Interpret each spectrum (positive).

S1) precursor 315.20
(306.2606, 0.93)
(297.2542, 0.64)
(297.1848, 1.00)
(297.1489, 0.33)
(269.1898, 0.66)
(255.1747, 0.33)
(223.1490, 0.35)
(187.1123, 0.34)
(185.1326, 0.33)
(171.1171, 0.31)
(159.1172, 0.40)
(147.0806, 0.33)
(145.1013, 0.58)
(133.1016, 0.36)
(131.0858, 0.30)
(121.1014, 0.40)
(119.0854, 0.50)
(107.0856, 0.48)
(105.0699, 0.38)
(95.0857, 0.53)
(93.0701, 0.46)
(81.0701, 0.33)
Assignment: Small ions: 121.1014 C9H13+, 107.0856 C8H11+, 105.0699 C8H9+, 95.0857 C7H11+, 93.0701 C7H9+, 81.0701 C6H9+. Elutes at 9.8 min.

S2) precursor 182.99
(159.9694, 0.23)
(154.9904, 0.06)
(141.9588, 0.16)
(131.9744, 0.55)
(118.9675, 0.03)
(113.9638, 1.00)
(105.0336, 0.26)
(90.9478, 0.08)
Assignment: Likely inorganic or metal-containing ion. (p = 0.80). Elutes at 9.8 min.

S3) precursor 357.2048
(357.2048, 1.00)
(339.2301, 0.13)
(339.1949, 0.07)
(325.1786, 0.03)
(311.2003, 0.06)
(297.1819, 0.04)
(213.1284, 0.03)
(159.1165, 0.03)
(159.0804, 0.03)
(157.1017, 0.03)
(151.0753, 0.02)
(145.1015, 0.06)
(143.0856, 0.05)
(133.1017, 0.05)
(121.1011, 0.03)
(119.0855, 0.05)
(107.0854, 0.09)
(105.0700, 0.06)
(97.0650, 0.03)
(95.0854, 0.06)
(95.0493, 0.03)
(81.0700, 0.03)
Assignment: Small ions: 143.0856 C11H11+, 121.1011 C9H13+, 119.0855 C9H11+, 107.0854 C8H11+, 105.0700 C8H9+, 97.0650 C6H9O+, 95.0854 C7H11+, 95.0493 C6H7O+, 81.0700 C6H9+. Elutes at 9.8 min.

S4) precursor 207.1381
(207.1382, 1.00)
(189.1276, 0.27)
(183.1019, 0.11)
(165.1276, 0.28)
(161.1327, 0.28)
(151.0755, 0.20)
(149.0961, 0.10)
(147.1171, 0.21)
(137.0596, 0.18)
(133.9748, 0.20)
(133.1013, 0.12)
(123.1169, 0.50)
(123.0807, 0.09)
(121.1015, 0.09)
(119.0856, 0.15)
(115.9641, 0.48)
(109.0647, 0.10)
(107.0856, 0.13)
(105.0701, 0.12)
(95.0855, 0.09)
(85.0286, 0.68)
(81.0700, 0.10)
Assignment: Small ions: 165.1276 C11H17O+, 161.1327 C12H17+, 151.0755 C9H11O2+, 149.0961 C10H13O+, 147.1171 C11H15+, 123.1169 C9H15+, 123.0807 C8H11O+, 121.1015 C9H13+, 119.0856 C9H11+, 109.0647 C7H9O+, 107.0856 C8H11+, 105.0701 C8H9+, 95.0855 C7H11+, 85.0286 C4H5O2+, 81.0700 C6H9+. Elutes at 9.8 min.

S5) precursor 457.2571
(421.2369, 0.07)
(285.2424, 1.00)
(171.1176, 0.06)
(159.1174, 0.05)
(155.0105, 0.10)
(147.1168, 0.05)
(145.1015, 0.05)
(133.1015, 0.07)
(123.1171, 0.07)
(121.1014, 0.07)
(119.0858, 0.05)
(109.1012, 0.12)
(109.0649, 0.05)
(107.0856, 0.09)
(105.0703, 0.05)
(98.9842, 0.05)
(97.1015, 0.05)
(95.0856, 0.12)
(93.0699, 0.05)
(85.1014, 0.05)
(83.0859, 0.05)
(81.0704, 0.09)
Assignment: Small ions: 171.1176 C13H15+, 147.1168 C11H15+, 123.1171 C9H15+, 121.1014 C9H13+, 119.0858 C9H11+, 109.1012 C8H13+, 107.0856 C8H11+, 105.0703 C8H9+, 95.0856 C7H11+, 93.0699 C7H9+, 81.0704 C6H9+. Elutes at 9.9 min.

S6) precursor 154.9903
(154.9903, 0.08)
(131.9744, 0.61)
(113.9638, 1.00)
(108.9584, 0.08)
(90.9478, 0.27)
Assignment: Reads as iron adduct ion (FeC4H7N2O+). (p = 0.92). Elutes at 9.9 min.

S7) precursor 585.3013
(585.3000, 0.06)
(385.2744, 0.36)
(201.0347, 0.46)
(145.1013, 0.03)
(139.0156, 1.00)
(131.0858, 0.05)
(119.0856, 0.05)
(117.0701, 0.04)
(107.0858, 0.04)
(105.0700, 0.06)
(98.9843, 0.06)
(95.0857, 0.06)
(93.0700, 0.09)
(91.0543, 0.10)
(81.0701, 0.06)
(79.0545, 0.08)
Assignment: Tentative composition C29H47NO9P+. What was isolated is the M+1 isotope of that ion. (p = 0.54). Elutes at 9.9 min.

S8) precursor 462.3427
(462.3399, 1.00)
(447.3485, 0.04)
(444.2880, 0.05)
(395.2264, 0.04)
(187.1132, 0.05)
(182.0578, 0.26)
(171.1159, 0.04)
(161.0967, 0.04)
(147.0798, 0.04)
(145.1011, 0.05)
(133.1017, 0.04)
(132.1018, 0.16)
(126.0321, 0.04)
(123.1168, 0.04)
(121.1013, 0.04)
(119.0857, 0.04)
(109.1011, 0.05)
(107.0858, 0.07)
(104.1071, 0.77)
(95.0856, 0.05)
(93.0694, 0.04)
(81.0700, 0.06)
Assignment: Small ions: 132.1018 C6H14NO2+, 123.1168 C9H15+, 121.1013 C9H13+, 109.1011 C8H13+, 107.0858 C8H11+, 104.1071 C5H14NO+, 95.0856 C7H11+, 93.0694 C7H9+, 81.0700 C6H9+. Elutes at 9.9 min.

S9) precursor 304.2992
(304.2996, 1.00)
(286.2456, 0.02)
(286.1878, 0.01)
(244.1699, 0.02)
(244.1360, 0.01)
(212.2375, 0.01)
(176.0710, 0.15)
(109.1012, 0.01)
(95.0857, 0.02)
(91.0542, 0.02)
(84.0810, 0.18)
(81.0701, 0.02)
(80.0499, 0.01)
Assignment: Small ions: 109.1012 C8H13+, 95.0857 C7H11+, 91.0542 C7H7+, 84.0810 C5H10N+, 81.0701 C6H9+, 80.0499 C5H6N+. Elutes at 10.0 min.

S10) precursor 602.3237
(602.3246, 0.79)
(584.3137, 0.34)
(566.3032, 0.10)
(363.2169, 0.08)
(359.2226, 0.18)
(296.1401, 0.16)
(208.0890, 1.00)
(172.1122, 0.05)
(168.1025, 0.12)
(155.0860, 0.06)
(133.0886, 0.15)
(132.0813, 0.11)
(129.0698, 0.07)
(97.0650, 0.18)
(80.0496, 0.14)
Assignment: Small ions: 168.1025 C9H14NO2+, 155.0860 C12H11+, 132.0813 C9H10N+, 129.0698 C10H9+, 97.0650 C6H9O+, 80.0496 C5H6N+. Elutes at 10.0 min.

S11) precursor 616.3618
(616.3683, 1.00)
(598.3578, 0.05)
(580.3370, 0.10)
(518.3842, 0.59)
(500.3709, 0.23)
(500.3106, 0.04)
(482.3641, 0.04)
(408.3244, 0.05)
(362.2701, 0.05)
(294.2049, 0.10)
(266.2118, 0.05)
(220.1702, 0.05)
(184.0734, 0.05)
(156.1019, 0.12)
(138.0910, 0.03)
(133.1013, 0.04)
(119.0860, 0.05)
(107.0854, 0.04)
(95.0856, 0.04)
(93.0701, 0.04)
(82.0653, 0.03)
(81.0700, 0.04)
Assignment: Small ions: 156.1019 C8H14NO2+, 138.0910 C8H12NO+, 119.0860 C9H11+, 107.0854 C8H11+, 95.0856 C7H11+, 93.0701 C7H9+, 82.0653 C5H8N+, 81.0700 C6H9+. Elutes at 10.0 min.

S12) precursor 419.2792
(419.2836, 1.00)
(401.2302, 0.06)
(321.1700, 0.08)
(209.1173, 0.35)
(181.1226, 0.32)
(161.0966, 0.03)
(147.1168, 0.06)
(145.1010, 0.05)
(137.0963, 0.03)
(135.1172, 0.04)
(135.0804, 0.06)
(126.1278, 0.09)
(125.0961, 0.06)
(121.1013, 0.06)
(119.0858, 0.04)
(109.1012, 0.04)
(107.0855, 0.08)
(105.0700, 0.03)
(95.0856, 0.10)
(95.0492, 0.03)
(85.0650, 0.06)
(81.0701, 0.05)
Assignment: Small ions: 147.1168 C11H15+, 137.0963 C9H13O+, 135.1172 C10H15+, 135.0804 C9H11O+, 126.1278 C8H16N+, 125.0961 C8H13O+, 121.1013 C9H13+, 119.0858 C9H11+, 109.1012 C8H13+, 107.0855 C8H11+, 105.0700 C8H9+, 95.0856 C7H11+, 95.0492 C6H7O+, 85.0650 C5H9O+, 81.0701 C6H9+. Elutes at 10.0 min.

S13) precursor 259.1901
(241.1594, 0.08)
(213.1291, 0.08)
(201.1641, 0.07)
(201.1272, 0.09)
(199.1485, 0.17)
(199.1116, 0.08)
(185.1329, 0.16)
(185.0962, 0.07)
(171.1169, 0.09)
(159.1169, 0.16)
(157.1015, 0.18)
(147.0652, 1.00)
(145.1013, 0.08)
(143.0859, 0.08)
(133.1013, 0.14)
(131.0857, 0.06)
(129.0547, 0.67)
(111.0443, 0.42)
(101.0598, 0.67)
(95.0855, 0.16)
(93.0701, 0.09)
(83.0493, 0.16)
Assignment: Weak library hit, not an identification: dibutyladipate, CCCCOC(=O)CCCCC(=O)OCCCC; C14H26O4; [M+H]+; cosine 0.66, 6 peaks. Small ions: 147.0652 C6H11O4+, 129.0547 C6H9O3+, 101.0598 C5H9O2+, 95.0855 C7H11+, 83.0493 C5H7O+. Elutes at 10.1 min.

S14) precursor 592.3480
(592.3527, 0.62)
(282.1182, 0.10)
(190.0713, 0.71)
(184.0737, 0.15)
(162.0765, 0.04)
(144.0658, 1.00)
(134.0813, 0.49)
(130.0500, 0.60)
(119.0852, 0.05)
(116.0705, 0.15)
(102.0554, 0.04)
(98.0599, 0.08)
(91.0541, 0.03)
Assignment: Small ions: 144.0658 C6H10NO3+, 134.0813 C5H12NO3+, 130.0500 C5H8NO3+, 119.0852 C9H11+, 116.0705 C5H10NO2+, 98.0599 C5H8NO+. Elutes at 10.1 min.

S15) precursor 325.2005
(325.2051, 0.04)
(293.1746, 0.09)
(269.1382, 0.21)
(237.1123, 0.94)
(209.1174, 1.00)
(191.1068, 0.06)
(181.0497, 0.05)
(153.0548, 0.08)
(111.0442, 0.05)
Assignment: Small ions: 153.0548 C8H9O3+. Elutes at 10.1 min.

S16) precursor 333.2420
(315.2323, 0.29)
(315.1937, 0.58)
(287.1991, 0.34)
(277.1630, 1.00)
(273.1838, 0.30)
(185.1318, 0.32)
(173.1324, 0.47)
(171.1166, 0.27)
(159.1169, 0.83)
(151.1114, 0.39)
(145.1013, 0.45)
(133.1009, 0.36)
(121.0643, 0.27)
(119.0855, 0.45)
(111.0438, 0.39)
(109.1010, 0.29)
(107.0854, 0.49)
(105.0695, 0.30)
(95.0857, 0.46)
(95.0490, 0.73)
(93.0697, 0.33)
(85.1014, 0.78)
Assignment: Small ions: 173.1324 C13H17+, 171.1166 C13H15+, 119.0855 C9H11+, 111.0438 C6H7O2+, 109.1010 C8H13+, 107.0854 C8H11+, 105.0695 C8H9+, 95.0857 C7H11+, 95.0490 C6H7O+, 93.0697 C7H9+, 85.1014 C6H13+. Elutes at 10.1 min.

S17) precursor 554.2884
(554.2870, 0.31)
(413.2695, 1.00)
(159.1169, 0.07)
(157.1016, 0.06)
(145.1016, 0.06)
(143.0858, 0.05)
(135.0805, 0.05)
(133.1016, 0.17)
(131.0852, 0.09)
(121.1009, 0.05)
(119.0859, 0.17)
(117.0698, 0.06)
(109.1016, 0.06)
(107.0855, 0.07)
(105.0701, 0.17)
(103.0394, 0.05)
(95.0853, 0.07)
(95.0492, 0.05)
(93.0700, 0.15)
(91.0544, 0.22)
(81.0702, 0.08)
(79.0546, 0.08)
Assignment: Small ions: 143.0858 C11H11+, 135.0805 C9H11O+, 131.0852 C10H11+, 119.0859 C9H11+, 117.0698 C9H9+, 109.1016 C8H13+, 107.0855 C8H11+, 105.0701 C8H9+, 103.0394 C4H7O3+, 95.0853 C7H11+, 93.0700 C7H9+, 91.0544 C7H7+, 81.0702 C6H9+, 79.0546 C6H7+. Elutes at 10.1 min.

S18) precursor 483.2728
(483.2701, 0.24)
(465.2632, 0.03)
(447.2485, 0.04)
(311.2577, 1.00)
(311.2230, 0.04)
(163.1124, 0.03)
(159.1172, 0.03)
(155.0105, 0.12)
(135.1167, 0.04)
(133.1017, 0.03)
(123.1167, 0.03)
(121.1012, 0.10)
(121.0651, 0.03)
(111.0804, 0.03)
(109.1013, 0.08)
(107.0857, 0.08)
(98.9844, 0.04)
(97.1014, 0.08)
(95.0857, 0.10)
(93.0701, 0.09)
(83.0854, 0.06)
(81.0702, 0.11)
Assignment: Small ions: 121.1012 C9H13+, 109.1013 C8H13+, 107.0857 C8H11+, 97.1014 C7H13+, 95.0857 C7H11+, 93.0701 C7H9+, 83.0854 C6H11+, 81.0702 C6H9+. Elutes at 10.1 min.

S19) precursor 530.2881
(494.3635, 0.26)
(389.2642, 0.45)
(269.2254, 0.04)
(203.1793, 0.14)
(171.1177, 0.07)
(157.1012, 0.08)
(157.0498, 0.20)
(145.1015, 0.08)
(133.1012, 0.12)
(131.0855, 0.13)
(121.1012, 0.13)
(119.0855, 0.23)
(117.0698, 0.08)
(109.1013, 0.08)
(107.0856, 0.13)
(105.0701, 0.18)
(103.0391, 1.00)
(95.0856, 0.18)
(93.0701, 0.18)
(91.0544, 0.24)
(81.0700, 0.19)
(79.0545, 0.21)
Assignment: Small ions: 157.0498 C7H9O4+, 131.0855 C10H11+, 121.1012 C9H13+, 119.0855 C9H11+, 117.0698 C9H9+, 109.1013 C8H13+, 107.0856 C8H11+, 105.0701 C8H9+, 103.0391 C4H7O3+, 95.0856 C7H11+, 93.0701 C7H9+, 91.0544 C7H7+, 81.0700 C6H9+, 79.0545 C6H7+. Elutes at 10.1 min.

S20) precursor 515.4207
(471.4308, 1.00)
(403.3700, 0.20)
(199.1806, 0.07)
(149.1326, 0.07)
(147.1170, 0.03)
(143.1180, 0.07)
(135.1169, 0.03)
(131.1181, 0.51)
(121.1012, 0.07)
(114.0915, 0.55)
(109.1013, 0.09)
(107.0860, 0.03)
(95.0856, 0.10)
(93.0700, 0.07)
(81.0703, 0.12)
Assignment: Small ions: 149.1326 C11H17+, 143.1180 C7H15N2O+, 131.1181 C6H15N2O+, 121.1012 C9H13+, 114.0915 C6H12NO+, 109.1013 C8H13+, 95.0856 C7H11+, 93.0700 C7H9+, 81.0703 C6H9+. Elutes at 10.2 min.

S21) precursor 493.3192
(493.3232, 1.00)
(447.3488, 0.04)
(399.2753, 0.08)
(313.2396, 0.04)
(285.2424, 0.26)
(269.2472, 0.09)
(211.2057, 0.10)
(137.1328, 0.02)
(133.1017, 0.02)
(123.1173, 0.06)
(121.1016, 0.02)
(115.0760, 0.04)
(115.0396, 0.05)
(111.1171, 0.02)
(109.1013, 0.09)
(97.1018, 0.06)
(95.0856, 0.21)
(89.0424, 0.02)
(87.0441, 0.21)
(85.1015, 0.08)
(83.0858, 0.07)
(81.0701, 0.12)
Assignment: Small ions: 137.1328 C10H17+, 123.1173 C9H15+, 121.1016 C9H13+, 115.0760 C6H11O2+, 115.0396 C5H7O3+, 111.1171 C8H15+, 109.1013 C8H13+, 97.1018 C7H13+, 95.0856 C7H11+, 87.0441 C4H7O2+, 85.1015 C6H13+, 83.0858 C6H11+, 81.0701 C6H9+. Elutes at 10.3 min.

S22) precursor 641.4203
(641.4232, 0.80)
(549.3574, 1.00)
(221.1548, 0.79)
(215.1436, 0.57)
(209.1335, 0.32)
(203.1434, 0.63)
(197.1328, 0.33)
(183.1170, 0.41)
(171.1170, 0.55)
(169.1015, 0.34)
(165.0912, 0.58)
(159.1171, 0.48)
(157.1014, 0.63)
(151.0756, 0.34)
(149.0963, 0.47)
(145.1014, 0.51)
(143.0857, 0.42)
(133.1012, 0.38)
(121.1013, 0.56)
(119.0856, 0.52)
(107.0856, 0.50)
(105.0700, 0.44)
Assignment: Small ions: 171.1170 C13H15+, 169.1015 C13H13+, 165.0912 C10H13O2+, 151.0756 C9H11O2+, 149.0963 C10H13O+, 143.0857 C11H11+, 121.1013 C9H13+, 119.0856 C9H11+, 107.0856 C8H11+, 105.0700 C8H9+. Elutes at 10.3 min.

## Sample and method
Source given for the study: environmental samples
Mass spectrometer: Q Exactive
Extract: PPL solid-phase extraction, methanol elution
Latitude and longitude as deposited: 34.85 N, 121.48 W
Material: seawater dissolved organic matter
Method: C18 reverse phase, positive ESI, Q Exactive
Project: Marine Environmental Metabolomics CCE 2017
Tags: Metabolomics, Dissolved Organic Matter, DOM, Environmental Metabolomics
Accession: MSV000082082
